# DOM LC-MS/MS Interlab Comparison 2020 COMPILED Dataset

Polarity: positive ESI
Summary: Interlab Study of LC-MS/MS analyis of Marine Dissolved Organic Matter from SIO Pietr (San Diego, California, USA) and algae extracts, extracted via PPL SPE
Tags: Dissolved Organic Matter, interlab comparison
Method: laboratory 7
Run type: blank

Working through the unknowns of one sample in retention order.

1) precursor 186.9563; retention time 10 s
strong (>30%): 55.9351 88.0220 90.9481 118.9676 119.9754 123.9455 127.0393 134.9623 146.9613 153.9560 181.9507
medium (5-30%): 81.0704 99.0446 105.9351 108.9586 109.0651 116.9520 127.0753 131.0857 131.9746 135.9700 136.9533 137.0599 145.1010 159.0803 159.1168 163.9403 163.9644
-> Likely inorganic or metal-containing ion. (p = 0.80)

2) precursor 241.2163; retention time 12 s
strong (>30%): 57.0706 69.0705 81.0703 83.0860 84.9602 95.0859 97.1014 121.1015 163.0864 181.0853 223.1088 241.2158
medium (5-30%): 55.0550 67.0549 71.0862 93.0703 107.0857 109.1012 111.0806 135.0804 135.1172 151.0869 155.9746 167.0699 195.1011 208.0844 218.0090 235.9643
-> Likely formula C15H28O2 ([M+H]+, ion C15H29O2+). (p = 0.87).
Peaks: 55.0550 = C4H7+ (C11H22O2 lost); 57.0706 = C4H9+ (C11H20O2 lost); 67.0549 = C5H7+ (C10H22O2 lost); 69.0705 = C5H9+ (C10H20O2 lost); 71.0862 = C5H11+ (C10H18O2 lost); 81.0703 = C6H9+ (C9H20O2 lost); 83.0860 = C6H11+ (C9H18O2 lost); 93.0703 = C7H9+ (C8H20O2 lost); 95.0859 = C7H11+ (C8H18O2 lost); 97.1014 = C7H13+ (C8H16O2 lost); 107.0857 = C8H11+ (C7H18O2 lost); 109.1012 = C8H13+ (C7H16O2 lost); 111.0806 = C7H11O+ (C8H18O lost); 121.1015 = C9H13+ (C6H16O2 lost); 241.2158 = precursor

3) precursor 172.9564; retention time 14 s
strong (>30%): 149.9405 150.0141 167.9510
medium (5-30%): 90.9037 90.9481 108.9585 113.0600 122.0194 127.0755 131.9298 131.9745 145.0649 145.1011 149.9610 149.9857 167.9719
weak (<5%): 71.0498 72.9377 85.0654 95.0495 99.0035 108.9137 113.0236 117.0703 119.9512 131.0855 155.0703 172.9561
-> Reads as iron adduct ion (FeC4H6N2Cl+). (p = 0.94)

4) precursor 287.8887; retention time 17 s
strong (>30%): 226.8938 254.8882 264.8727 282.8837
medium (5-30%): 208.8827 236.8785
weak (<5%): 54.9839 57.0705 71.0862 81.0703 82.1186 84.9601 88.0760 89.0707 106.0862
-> Likely inorganic or metal-containing ion. (p = 0.80)

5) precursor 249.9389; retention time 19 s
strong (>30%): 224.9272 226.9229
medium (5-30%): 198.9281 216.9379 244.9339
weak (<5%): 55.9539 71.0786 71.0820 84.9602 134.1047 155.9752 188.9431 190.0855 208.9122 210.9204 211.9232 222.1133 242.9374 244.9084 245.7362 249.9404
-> Likely inorganic or metal-containing ion. (p = 0.80)

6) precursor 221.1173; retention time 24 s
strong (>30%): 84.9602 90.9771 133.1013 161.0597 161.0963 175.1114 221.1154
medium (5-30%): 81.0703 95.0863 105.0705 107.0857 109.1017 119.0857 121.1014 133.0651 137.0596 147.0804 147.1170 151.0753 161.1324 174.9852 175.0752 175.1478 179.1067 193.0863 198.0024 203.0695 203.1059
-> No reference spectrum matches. No confident formula. Neutral losses: CH2O2 to 175.1114, C2H6O to 175.0752, C2H4O2 to 161.0963, C2H2O3 to 147.1170. By mass alone: 161.0963 C11H13O+, 147.1170 C11H15+, 133.1013 C10H13+, 121.1014 C9H13+, 119.0857 C9H11+, 109.1017 C8H13+, 107.0857 C8H11+, 105.0705 C8H9+, 81.0703 C6H9+.

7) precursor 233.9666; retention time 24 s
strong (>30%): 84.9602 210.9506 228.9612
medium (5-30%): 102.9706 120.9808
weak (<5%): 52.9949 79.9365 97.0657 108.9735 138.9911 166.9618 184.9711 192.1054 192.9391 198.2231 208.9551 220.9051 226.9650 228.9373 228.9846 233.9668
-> Likely inorganic or metal-containing ion. (p = 0.80)

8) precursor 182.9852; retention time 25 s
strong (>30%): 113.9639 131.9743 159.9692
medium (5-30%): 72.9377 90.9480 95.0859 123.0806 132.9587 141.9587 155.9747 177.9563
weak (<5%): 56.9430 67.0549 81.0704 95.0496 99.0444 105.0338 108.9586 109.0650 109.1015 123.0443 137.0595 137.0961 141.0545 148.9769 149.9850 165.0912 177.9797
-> Reads as iron adduct ion (FeC5H7N2O2+). This scan alone may not settle the call. (p = 0.89)

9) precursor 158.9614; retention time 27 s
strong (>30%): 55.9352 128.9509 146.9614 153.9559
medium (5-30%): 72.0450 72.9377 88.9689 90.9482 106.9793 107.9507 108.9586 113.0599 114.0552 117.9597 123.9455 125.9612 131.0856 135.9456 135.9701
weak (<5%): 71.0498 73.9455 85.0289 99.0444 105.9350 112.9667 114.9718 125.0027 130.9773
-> Reads as iron adduct ion (FeC3H5NO3+). (p = 0.97)

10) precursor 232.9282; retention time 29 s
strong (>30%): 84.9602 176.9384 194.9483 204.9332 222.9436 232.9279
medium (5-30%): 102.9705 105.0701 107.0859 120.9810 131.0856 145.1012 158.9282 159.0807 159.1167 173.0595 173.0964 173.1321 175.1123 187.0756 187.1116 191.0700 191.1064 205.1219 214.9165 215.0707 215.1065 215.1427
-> Likely inorganic or metal-containing ion. This scan alone may not settle the call. (p = 0.78)

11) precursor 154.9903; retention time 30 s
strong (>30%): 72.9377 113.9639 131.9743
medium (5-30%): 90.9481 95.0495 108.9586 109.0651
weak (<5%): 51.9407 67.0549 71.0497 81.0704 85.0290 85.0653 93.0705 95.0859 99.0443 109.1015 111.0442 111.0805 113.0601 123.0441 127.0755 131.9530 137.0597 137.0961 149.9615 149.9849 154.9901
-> Likely inorganic or metal-containing ion. (p = 0.80)

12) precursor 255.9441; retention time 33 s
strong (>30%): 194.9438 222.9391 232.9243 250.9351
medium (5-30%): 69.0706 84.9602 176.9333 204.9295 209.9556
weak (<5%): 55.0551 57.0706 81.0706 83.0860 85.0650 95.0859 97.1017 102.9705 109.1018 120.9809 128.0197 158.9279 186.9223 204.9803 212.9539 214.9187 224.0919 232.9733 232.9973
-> Likely inorganic or metal-containing ion. (p = 0.80)

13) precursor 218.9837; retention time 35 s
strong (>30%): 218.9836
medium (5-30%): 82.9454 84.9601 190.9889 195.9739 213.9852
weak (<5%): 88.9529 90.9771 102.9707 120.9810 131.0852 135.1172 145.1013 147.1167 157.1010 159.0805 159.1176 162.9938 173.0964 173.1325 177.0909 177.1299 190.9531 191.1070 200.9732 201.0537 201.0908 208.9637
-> Likely inorganic or metal-containing ion. This scan alone may not settle the call. (p = 0.78)

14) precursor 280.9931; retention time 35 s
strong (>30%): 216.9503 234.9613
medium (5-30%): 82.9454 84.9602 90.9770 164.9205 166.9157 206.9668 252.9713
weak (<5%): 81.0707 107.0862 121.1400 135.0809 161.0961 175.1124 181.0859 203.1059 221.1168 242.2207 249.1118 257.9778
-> Likely inorganic or metal-containing ion. (p = 0.80)

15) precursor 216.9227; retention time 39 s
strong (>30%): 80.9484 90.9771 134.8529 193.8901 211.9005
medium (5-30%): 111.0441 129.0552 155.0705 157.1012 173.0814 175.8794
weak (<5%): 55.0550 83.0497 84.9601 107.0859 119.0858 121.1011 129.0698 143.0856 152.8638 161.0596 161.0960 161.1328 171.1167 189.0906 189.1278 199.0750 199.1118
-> Likely inorganic or metal-containing ion. (p = 0.80)

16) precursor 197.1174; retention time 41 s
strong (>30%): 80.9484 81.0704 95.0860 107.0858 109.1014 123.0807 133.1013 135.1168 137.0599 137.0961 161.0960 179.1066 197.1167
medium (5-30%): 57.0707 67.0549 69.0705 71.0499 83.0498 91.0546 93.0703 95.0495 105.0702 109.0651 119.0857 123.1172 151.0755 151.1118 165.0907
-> Likely Loliolide, CC1(C)CC(O)CC2(C)OC(=O)C=C12 (C11H16O3, [M+H]+). Class: Benzofurans. (p = 0.80).
Peaks: 57.0707 = C4H9+ (C7H8O3 lost); 67.0549 = C5H7+ (C6H10O3 lost); 69.0705 = C5H9+ (C6H8O3 lost); 71.0499 = C4H7O+ (C7H10O2 lost); 81.0704 = C6H9+ (C5H8O3 lost); 83.0498 = C5H7O+ (C6H10O2 lost); 91.0546 = C7H7+ (C4H10O3 lost); 93.0703 = C7H9+ (C4H8O3 lost); 95.0495 = C6H7O+ (C5H10O2 lost); 95.0860 = C7H11+ (C4H6O3 lost); 105.0702 = C8H9+ (C3H8O3 lost); 107.0858 = C8H11+ (C3H6O3 lost); 109.0651 = C7H9O+ (C4H8O2 lost); 109.1014 = C8H13+ (C3H4O3 lost); 119.0857 = C9H11+ (C2H6O3 lost); 123.0807 = C8H11O+ (C3H6O2 lost); 123.1172 = C9H15+ (C2H2O3 lost); 133.1013 = C10H13+ (CH2O2 + H2O lost); 135.1168 = C10H15+ (CH2O3 lost); 137.0599 = C8H9O2+ (C3H8O lost); 137.0961 = C9H13O+ (C2H4O2 lost); 151.0755 = C9H11O2+ (C2H6O lost); 151.1118 = C10H15O+ (CH2O2 lost); 161.0960 = C11H13O+ (2 H2O lost); 165.0907 = C10H13O2+ (CH4O lost); 179.1066 = C11H15O2+ (H2O lost); 197.1167 = precursor
Structure candidates for C11H16O3 [M+H]+, most likely first: 0.80 Loliolide, CC1(C)CC(O)CC2(C)OC(=O)C=C12; 0.20 not listed

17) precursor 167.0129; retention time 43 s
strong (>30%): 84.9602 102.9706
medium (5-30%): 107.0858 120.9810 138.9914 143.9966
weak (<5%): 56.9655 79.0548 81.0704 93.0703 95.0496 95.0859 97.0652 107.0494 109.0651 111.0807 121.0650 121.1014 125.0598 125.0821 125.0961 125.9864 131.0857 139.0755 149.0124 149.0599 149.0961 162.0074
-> Likely inorganic or metal-containing ion. (p = 0.80)

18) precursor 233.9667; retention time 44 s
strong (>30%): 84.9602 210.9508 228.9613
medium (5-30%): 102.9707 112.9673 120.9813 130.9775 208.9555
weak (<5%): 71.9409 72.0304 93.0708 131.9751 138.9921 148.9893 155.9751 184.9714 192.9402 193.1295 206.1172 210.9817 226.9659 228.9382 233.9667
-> Likely inorganic or metal-containing ion. (p = 0.80)

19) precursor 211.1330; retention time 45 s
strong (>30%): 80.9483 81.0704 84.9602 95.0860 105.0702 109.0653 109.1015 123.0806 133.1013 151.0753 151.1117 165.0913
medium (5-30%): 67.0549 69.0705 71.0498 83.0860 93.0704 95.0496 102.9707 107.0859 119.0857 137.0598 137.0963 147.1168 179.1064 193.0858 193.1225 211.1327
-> Likely formula C12H18O3 ([M+H]+, ion C12H19O3+). (p = 0.75).
Peaks: 67.0549 = C5H7+ (C7H12O3 lost); 69.0705 = C5H9+ (C7H10O3 lost); 71.0498 = C4H7O+ (C8H12O2 lost); 81.0704 = C6H9+ (C6H10O3 lost); 83.0860 = C6H11+ (C6H8O3 lost); 93.0704 = C7H9+ (C5H10O3 lost); 95.0496 = C6H7O+ (C6H12O2 lost); 95.0860 = C7H11+ (C5H8O3 lost); 105.0702 = C8H9+ (C4H10O3 lost); 107.0859 = C8H11+ (C4H8O3 lost); 109.0653 = C7H9O+ (C5H10O2 lost); 109.1015 = C8H13+ (C4H6O3 lost); 119.0857 = C9H11+ (C3H8O3 lost); 123.0806 = C8H11O+ (C4H8O2 lost); 133.1013 = C10H13+ (C2H6O3 lost); 137.0598 = C8H9O2+ (C4H10O lost); 137.0963 = C9H13O+ (C3H6O2 lost); 147.1168 = C11H15+ (CH2O2 + H2O lost); 151.0753 = C9H11O2+ (C3H8O lost); 151.1117 = C10H15O+ (C2H4O2 lost); 165.0913 = C10H13O2+ (C2H6O lost); 179.1064 = C11H15O2+ (CH4O lost); 193.1225 = C12H17O2+ (H2O lost); 211.1327 = precursor
